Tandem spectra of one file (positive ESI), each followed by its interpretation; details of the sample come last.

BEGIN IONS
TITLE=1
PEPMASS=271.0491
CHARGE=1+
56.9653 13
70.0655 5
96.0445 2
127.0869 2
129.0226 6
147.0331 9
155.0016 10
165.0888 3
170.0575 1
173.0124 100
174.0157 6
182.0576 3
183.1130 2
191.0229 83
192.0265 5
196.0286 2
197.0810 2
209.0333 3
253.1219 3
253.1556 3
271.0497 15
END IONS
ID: Reads as metal adduct ion. RT = 0.5 min

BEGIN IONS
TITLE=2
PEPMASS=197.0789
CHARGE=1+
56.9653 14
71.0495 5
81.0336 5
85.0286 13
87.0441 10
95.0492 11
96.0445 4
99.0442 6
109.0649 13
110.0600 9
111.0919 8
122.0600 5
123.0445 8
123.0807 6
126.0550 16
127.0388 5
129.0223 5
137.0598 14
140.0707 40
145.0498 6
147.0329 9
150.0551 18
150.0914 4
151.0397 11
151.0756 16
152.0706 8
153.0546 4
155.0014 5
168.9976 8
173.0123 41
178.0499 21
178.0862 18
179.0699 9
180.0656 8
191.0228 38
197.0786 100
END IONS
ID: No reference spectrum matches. No formula scored well. Fragments with one fitting formula: 87.0441 C4H7O2+, 85.0286 C4H5O2+. RT = 0.5 min

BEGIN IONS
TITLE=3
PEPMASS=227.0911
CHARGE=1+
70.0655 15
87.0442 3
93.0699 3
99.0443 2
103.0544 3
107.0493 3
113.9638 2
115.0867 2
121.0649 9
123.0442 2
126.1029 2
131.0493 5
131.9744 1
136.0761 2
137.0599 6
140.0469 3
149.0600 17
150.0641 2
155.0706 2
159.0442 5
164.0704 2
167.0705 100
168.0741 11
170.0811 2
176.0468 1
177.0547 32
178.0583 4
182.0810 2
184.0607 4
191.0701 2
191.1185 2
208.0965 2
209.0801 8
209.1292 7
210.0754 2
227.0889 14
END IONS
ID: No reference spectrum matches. No formula scored well. Losses from the precursor: C2H4O2 to 167.0705. Fragments with one fitting formula: 70.0655 C4H8N+. Possible markers: 70.0655 (proline immonium). RT = 0.5 min

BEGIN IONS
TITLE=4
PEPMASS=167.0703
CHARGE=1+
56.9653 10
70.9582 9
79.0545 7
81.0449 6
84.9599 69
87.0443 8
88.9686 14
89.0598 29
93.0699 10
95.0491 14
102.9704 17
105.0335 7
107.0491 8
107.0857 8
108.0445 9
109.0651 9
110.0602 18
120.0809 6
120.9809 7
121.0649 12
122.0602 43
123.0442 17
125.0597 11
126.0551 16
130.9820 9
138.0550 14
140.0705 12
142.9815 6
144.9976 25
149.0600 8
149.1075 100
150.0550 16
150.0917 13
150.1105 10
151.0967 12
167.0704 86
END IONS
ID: Assigned ions: 123.0442 C7H7O2+, 121.0649 C8H9O+, 95.0491 C6H7O+. Ion formula C9H11O3+; adduct and structure open. Possibly formed in the source. RT = 0.4 min

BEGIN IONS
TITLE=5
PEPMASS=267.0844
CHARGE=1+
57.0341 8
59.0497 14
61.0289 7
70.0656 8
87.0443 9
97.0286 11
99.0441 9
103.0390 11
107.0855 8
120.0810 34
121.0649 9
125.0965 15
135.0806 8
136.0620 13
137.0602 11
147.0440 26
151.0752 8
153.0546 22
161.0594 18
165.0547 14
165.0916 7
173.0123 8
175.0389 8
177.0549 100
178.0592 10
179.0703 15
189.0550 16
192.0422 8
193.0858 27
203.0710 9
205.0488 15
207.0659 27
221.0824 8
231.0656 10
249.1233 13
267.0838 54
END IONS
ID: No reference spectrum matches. No formula scored well. Fragments with one fitting formula: 120.0810 C8H10N+, 107.0855 C8H11+, 103.0390 C4H7O3+, 87.0443 C4H7O2+, 70.0656 C4H8N+, 61.0289 C2H5O2+, 59.0497 C3H7O+, 57.0341 C3H5O+. Possible markers: 120.0810 (phenylalanine immonium). RT = 0.5 min

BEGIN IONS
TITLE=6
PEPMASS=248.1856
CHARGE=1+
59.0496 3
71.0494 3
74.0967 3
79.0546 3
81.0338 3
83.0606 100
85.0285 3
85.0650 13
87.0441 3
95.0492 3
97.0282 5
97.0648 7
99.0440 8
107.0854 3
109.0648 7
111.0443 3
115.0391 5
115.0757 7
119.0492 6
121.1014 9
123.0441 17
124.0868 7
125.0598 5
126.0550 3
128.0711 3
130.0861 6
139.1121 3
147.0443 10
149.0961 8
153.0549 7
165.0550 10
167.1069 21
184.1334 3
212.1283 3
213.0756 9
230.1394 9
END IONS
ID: Ion formula C12H26NO4+; adduct and structure open. A better scan would help confirm this. RT = 0.5 min

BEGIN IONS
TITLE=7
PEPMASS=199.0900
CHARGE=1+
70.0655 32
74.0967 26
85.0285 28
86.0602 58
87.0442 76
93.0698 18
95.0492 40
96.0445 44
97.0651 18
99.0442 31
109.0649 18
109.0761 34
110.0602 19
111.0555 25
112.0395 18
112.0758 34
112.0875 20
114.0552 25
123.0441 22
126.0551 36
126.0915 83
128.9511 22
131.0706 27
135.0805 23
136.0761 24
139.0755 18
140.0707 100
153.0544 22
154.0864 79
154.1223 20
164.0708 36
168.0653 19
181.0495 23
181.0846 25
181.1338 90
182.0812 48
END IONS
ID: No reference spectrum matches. No formula scored well. Fragments with one fitting formula: 111.0555 C5H7N2O+, 109.0761 C6H9N2+, 93.0698 C7H9+, 86.0602 C4H8NO+, 74.0967 C4H12N+, 70.0655 C4H8N+. Possible markers: 70.0655 (proline immonium). RT = 0.5 min

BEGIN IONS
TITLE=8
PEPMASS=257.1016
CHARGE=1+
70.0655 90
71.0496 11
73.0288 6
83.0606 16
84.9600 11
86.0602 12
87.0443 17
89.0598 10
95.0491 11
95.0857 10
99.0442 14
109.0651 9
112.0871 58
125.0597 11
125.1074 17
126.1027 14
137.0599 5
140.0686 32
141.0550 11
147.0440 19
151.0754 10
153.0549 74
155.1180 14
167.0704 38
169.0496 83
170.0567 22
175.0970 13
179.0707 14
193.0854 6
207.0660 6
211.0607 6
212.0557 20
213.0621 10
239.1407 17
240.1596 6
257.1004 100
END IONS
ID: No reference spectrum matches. No formula scored well. Losses from the precursor: C5H8O4 to 125.0597, C6H10O5 to 95.0491. Fragments with one fitting formula: 125.1074 C7H13N2+, 95.0857 C7H11+, 89.0598 C4H9O2+, 87.0443 C4H7O2+, 86.0602 C4H8NO+, 83.0606 C4H7N2+, 71.0496 C4H7O+, 70.0655 C4H8N+. Possible markers: 70.0655 (proline immonium). RT = 0.5 min

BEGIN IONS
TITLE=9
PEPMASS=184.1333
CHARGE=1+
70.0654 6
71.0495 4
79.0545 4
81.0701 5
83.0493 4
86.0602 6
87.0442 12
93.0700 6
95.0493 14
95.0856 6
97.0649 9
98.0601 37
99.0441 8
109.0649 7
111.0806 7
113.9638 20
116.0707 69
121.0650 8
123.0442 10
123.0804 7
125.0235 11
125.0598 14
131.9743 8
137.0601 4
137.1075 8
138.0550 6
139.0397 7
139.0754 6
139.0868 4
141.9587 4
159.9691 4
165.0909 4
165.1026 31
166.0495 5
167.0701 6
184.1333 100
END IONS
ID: C10H18NO2+; most likely C10H17NO2 as [M+H]+. No structure assigned. RT = 0.5 min

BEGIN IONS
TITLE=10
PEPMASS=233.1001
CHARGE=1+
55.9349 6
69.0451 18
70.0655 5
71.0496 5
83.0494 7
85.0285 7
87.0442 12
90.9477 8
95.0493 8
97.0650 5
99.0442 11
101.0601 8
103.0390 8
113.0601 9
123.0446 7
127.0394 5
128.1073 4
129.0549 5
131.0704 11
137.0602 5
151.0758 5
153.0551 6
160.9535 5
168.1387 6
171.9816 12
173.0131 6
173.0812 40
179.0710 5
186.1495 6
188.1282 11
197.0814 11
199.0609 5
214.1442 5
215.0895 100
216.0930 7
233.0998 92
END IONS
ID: Main product ions: 215.0895 C8H16NaO5+, 173.0812 C8H13O4+. Tentative composition C8H18NaO6+. RT = 0.5 min

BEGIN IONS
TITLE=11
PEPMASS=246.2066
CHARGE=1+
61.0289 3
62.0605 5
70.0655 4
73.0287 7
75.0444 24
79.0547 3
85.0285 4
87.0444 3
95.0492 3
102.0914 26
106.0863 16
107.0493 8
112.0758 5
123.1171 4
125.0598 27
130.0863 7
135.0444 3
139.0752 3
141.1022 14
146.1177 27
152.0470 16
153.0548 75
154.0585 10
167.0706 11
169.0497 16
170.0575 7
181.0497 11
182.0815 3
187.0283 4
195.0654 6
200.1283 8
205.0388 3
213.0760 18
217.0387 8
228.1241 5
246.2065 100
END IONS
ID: Tentative composition C13H28NO3+. RT = 0.4 min

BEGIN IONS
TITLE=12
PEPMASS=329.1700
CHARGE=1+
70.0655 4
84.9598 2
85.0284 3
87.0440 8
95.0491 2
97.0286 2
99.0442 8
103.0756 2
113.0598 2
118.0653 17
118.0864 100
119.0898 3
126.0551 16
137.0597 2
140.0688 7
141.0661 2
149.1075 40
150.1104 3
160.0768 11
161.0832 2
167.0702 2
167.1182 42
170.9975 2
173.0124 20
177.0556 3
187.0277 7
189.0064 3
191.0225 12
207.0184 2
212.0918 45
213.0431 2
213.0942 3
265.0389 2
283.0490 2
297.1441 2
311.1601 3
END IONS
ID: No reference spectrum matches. Formula candidates: C15H25N2O6+ (74% of fragment height). The first would be C15H24N2O6 as [M+H]+. Losses from the precursor: C6H10O5 to 167.1182, C6H12O6 to 149.1075. Fragments with one fitting formula: 149.1075 C9H13N2+, 118.0864 C5H12NO2+, 118.0653 C8H8N+, 87.0440 C4H7O2+. RT = 0.5 min

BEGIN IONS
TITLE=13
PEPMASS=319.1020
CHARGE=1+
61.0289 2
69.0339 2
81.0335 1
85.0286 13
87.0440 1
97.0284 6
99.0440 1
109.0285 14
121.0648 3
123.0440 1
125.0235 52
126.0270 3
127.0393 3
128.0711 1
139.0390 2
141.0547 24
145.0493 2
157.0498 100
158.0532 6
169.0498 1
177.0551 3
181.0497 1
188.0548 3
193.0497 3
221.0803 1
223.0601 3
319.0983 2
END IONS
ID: Tentative composition C11H20NaO9+. A better scan would help confirm this. RT = 0.4 min

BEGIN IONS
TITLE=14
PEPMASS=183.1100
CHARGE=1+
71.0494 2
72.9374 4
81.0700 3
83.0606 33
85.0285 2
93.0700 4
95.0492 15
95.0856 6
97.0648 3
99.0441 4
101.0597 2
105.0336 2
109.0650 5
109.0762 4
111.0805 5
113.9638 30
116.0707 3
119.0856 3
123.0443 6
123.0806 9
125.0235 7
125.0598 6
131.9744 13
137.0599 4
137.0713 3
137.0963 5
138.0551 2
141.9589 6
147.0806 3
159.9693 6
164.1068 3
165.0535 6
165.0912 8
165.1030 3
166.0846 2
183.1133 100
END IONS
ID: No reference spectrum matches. No formula scored well. Fragments with one fitting formula: 116.0707 C5H10NO2+, 109.0762 C6H9N2+. RT = 0.5 min

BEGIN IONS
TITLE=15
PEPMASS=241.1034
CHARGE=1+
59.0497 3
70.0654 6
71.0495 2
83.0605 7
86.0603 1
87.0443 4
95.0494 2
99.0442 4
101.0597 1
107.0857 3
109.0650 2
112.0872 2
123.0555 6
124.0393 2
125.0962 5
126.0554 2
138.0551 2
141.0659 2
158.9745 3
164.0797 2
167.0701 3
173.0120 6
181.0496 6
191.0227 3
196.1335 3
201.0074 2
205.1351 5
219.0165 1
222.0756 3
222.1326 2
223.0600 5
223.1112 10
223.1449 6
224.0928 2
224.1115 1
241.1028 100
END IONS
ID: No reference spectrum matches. No formula scored well. Fragments with one fitting formula: 87.0443 C4H7O2+, 59.0497 C3H7O+. RT = 0.5 min

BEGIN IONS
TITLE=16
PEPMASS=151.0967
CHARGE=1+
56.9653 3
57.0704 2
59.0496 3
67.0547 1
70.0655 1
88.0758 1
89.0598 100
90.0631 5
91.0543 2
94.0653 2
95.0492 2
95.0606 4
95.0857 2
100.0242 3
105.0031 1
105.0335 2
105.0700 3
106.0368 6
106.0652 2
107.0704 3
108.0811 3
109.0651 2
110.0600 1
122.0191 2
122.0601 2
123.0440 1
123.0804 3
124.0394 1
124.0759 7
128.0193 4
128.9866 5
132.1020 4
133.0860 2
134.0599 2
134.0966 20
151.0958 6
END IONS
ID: C6H15O4+; most likely C6H14O4 as [M+H]+. No structure assigned. A better scan would help confirm this. RT = 0.4 min.
Possible structures for C6H14O4 [M+H]+ (probability): Triethylene glycol, OCCOCCOCCO 42%; something else 58%

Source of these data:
Sample origin: Homo sapiens
Acquired on: Q Exactive
Extract: ethanol-water (9:1)
Material: arm skin swab
Method: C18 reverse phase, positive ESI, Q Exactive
Time: day 6
MassIVE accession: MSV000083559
